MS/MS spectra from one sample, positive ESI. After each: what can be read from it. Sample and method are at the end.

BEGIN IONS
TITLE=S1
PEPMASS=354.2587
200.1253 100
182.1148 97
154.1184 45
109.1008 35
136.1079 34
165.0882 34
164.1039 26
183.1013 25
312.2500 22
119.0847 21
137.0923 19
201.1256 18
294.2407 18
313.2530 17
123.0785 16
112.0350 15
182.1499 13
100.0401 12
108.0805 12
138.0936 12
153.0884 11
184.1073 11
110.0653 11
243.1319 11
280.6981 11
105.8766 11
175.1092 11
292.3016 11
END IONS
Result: Losses from the precursor: C2H2O to 312.2500. Small ions: 109.1008 C8H13+, 108.0805 C7H10N+, 100.0401 C4H6NO2+. No confident formula. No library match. Observed at 537 s.

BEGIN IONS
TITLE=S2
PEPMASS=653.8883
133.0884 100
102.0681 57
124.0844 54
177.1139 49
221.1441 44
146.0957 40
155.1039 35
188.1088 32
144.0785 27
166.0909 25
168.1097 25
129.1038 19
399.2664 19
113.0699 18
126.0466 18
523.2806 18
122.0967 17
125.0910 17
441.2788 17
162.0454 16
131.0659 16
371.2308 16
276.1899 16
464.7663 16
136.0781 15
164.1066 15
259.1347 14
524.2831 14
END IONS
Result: Small ions: 146.0957 C10H12N+, 122.0967 C8H12N+. No confident formula. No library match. Observed at 359 s.

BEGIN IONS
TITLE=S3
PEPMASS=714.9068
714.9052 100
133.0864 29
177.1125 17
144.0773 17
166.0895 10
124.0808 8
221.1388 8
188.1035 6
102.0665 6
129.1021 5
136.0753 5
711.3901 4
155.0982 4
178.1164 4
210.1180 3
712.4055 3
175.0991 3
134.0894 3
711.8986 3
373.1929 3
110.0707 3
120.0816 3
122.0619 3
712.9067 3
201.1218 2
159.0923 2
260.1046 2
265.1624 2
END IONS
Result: Small ions: 120.0816 C8H10N+. No confident formula. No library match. Observed at 315 s.

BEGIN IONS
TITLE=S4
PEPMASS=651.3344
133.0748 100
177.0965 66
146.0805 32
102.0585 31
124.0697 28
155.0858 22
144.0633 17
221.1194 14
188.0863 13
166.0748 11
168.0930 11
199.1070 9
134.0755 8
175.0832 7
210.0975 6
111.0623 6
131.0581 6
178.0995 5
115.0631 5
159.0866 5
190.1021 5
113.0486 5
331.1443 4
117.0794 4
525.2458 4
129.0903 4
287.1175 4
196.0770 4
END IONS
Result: Small ions: 155.0858 C12H11+, 146.0805 C6H12NO3+. No confident formula. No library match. Observed at 340 s.

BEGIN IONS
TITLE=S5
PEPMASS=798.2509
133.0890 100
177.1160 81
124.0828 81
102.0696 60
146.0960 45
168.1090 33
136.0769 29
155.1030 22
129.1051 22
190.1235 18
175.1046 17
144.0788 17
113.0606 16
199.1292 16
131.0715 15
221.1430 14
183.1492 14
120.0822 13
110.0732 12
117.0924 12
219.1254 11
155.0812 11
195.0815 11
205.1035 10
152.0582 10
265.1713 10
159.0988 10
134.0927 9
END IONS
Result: Small ions: 146.0960 C10H12N+, 113.0606 C6H9O2+. No confident formula. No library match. Observed at 373 s.

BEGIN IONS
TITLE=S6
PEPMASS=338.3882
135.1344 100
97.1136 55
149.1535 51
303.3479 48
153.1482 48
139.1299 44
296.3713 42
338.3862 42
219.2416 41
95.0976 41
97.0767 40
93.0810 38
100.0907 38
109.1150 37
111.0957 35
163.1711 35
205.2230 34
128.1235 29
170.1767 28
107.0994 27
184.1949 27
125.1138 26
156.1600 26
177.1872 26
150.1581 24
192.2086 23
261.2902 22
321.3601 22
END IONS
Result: Losses from the precursor: NH3 to 321.3601. Small ions: 97.0767 C5H9N2+. No confident formula. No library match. Observed at 746 s.

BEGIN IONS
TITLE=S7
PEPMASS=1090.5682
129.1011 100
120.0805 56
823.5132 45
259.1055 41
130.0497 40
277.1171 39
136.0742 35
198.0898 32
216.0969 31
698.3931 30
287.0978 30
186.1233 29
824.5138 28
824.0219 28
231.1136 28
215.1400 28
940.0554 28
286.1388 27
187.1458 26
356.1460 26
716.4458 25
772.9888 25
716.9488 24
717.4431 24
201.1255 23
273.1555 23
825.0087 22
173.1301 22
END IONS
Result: Small ions: 130.0497 C5H8NO3+, 120.0805 C8H10N+. No confident formula. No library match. Observed at 403 s.

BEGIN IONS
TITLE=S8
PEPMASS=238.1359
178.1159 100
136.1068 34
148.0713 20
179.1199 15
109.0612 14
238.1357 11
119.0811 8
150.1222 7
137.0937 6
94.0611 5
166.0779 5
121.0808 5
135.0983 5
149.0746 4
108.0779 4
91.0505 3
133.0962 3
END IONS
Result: Losses from the precursor: C2H4O2 to 178.1159. No confident formula. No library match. Observed at 376 s.

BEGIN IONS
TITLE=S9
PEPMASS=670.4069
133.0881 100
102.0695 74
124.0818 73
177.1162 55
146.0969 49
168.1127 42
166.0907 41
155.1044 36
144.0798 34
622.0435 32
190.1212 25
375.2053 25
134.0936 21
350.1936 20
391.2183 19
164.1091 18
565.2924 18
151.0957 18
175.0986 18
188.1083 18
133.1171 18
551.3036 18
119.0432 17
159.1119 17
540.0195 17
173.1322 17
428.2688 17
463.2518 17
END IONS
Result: Small ions: 173.1322 C13H17+, 146.0969 C10H12N+. No confident formula. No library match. Observed at 361 s.

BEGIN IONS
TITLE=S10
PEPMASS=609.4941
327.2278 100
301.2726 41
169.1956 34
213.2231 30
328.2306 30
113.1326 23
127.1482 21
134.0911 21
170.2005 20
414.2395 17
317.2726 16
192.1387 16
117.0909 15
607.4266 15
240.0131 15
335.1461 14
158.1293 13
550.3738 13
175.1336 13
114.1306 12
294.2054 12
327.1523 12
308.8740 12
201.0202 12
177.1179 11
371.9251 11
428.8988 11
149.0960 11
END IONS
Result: Small ions: 169.1956 C12H25+, 127.1482 C9H19+, 113.1326 C8H17+. No confident formula. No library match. Observed at 695 s.

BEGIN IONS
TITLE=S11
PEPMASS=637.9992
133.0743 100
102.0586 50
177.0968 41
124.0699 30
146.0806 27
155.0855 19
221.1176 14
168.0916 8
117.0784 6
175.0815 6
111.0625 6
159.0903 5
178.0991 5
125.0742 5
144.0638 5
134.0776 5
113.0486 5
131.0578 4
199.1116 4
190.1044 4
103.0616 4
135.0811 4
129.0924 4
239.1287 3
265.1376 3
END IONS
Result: Small ions: 155.0855 C12H11+, 146.0806 C6H12NO3+. No confident formula. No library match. Observed at 339 s.

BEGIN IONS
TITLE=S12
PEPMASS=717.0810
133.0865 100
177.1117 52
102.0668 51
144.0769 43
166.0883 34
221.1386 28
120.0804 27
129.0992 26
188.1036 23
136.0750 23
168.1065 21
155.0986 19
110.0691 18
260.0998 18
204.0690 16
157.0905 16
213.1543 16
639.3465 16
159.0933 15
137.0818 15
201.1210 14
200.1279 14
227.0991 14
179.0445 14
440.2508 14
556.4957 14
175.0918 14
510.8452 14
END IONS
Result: Small ions: 120.0804 C8H10N+. No confident formula. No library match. Observed at 346 s.

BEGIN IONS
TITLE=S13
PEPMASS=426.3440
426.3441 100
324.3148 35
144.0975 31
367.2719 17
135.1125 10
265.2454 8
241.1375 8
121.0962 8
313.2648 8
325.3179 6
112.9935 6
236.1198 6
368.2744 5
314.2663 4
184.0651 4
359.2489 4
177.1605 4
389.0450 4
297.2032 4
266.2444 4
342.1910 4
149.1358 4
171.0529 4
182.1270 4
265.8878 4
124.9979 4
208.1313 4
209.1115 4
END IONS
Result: Losses from the precursor: C3H9N to 367.2719. Small ions: 121.0962 C4H13N2O2+. No confident formula. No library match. Observed at 567 s.

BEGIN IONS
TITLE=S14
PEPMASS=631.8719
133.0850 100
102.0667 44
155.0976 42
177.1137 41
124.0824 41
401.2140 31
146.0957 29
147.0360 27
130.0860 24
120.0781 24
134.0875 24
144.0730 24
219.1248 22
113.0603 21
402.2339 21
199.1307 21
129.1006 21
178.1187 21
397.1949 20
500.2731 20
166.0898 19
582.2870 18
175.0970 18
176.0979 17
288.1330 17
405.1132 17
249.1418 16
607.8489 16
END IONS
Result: Small ions: 146.0957 C10H12N+, 113.0603 C6H9O2+. No confident formula. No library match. Observed at 358 s.

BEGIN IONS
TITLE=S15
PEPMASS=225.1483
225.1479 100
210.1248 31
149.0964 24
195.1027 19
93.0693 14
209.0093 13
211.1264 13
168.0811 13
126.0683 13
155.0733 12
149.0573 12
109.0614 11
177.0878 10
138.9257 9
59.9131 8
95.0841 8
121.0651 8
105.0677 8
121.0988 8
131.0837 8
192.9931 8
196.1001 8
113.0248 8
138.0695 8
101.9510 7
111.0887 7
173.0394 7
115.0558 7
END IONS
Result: Tentative composition C13H21O3+. Observed at 392 s.

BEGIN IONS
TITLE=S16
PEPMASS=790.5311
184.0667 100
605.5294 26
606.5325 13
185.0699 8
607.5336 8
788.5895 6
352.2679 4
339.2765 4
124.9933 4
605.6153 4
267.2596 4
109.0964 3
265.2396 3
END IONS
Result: Tentative composition C45H77NO8P+. This scan alone may not settle the call. Much of the strong signal is not assigned to this ion. Observed at 774 s.

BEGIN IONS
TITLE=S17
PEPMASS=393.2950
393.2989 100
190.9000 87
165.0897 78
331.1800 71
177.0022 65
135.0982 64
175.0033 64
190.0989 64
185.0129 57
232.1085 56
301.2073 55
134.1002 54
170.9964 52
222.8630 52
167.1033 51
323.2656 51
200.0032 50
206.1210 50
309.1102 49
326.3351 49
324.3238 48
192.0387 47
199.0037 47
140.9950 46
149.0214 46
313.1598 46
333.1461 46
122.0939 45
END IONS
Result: Tentative composition C22H42NaO4+. This spectrum alone may not be enough to confirm it. Much of the strong signal is not assigned to this ion. Observed at 831 s.

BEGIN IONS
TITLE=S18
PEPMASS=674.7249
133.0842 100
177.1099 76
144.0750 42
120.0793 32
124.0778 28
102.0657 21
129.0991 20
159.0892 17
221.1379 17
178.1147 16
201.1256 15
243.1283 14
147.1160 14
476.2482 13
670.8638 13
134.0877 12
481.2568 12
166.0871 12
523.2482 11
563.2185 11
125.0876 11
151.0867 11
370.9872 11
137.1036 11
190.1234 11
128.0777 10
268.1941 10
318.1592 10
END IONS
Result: Small ions: 147.1160 C11H15+, 144.0750 C5H10N3O2+. No confident formula. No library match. Observed at 343 s.

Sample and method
Sample origin: Homo sapiens
Mass spectrometer: maXis
Study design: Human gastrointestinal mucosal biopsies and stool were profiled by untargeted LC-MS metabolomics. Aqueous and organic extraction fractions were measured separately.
Method: aqueous extract, maXis
Material: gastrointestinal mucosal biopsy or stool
Project: Human dataset
